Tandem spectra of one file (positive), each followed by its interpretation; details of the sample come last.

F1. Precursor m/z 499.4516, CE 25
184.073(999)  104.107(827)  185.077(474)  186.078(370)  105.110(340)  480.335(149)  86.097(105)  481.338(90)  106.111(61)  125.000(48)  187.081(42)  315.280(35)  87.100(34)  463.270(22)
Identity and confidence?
Low-mass fragments fit 104.107 C5H14NO+, 86.097 C5H12N+. Possible markers: 104.107 (choline). The spectrum may be mixed. RT = 1324 s

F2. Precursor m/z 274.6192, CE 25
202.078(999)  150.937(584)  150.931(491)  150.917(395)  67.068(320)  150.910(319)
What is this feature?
Likely inorganic or metal-containing ion. The spectrum may be mixed. RT = 1315 s

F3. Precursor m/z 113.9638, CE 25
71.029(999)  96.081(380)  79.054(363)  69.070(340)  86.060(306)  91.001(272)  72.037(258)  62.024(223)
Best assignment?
Not annotated. The spectrum may be mixed. RT = 1310 s

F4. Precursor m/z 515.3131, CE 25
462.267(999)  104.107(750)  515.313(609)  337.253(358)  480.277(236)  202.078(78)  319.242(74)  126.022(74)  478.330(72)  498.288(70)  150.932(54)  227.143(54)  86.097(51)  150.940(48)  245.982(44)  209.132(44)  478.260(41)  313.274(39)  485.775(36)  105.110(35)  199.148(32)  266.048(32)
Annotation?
Losses from the precursor: H2O + NH3 to 480.277. Low-mass fragments fit 104.107 C5H14NO+, 86.097 C5H12N+. Possible markers: 104.107 (choline). Ranked ion formulas (unconfirmed): C26H47N2O6S+ (score 0.32, explains 77%). RT = 1320 s

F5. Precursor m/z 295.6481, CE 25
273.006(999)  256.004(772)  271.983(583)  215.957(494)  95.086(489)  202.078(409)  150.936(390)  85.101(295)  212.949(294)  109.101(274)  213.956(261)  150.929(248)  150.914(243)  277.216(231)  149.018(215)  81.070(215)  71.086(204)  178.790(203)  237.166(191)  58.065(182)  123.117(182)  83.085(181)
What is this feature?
Low-mass fragments fit 95.086 C7H11+, 85.101 C6H13+, 83.085 C6H11+, 81.070 C6H9+, 71.086 C5H11+, 58.065 C3H8N+. The spectrum may be mixed. RT = 1322 s

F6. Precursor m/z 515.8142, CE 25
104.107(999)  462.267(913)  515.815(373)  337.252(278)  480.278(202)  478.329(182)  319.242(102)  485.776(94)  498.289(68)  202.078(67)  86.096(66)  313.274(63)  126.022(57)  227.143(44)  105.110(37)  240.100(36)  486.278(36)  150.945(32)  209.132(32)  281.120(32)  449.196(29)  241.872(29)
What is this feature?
Low-mass fragments fit 104.107 C5H14NO+, 86.096 C5H12N+. Possible markers: 104.107 (choline). The spectrum may be mixed. RT = 1324 s

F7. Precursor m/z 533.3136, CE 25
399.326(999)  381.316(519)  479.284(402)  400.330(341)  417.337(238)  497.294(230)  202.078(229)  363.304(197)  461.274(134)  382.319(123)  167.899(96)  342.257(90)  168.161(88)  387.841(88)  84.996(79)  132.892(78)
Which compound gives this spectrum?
Composition C27H49O8S+; not identified further. RT = 1341 s

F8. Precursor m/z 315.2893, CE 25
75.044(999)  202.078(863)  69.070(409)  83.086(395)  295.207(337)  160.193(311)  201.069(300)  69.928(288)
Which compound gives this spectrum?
Tentative composition C19H39O3+. RT = 1370 s

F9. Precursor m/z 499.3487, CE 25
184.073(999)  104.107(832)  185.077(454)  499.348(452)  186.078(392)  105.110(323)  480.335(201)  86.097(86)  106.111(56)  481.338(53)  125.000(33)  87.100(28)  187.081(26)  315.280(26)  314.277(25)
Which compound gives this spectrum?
Low-mass fragments fit 104.107 C5H14NO+, 86.097 C5H12N+. Possible markers: 104.107 (choline). RT = 1322 s

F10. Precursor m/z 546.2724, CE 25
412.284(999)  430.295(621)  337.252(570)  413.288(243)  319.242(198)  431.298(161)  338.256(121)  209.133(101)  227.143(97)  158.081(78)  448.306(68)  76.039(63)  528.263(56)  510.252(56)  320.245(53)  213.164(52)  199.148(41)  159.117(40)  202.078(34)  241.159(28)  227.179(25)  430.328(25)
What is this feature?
Composition C26H44NO9S+; not identified further. RT = 1368 s

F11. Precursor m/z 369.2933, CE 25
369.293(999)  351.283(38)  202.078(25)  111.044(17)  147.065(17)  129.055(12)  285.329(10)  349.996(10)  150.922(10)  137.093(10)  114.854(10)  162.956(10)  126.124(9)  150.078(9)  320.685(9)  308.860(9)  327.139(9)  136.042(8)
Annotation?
Losses from the precursor: H2O to 351.283. Low-mass fragments fit 150.078 C6H8N5+, 147.065 C6H11O4+, 129.055 C6H9O3+, 111.044 C6H7O2+. RT = 1305 s

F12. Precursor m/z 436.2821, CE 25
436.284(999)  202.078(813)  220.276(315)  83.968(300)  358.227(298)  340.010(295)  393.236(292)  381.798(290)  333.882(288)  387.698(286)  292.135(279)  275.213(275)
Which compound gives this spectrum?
Composition C21H43NO6P+; not identified further. Another ion of the same compound would help confirm this. RT = 1317 s

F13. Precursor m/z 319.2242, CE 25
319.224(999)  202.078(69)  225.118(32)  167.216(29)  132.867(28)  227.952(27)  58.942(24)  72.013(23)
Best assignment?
Composition C18H32NaO3+; not identified further. Another ion of the same compound would help confirm this. RT = 1449 s

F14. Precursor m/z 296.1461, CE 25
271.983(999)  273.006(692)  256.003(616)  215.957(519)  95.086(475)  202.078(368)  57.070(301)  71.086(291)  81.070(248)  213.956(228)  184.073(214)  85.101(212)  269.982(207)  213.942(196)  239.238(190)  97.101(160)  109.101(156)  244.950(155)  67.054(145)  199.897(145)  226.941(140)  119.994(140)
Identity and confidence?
Low-mass fragments fit 109.101 C8H13+, 97.101 C7H13+, 95.086 C7H11+, 85.101 C6H13+, 81.070 C6H9+, 71.086 C5H11+, 67.054 C5H7+, 57.070 C4H9+. The spectrum may be mixed. RT = 1321 s

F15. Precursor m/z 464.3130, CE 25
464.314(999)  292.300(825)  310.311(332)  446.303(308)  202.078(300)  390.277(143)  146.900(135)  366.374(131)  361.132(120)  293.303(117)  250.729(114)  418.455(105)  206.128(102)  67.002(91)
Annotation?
Probably LPE O-18:2, C23H46NO6P, as [M+H]+. RT = 1402 s.
Peaks:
- 292.300 C20H38N+ (C3H9O6P lost)
- 310.311 C20H40NO+ (C3H7O5P lost)
- 390.277 C20H41NO4P+ (C3H6O2 lost)
- 446.303 C23H45NO5P+ (H2O lost)
- 464.314 C23H47NO6P+ precursor

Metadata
Source: Homo sapiens
Instrument: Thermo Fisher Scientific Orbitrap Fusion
Material: infant stool
Extract: methanol
Clinical group: maternal vitamin D sufficient (25-D >45 ng/mL)
Sample: sample source: Infant Stool MS Ionization; chromatography: Reversed phase; Phenomenex Luna C18 (100 mm x 1 mm, 3-micron, 100 angstrom Pore); vitamin d status: High
Project: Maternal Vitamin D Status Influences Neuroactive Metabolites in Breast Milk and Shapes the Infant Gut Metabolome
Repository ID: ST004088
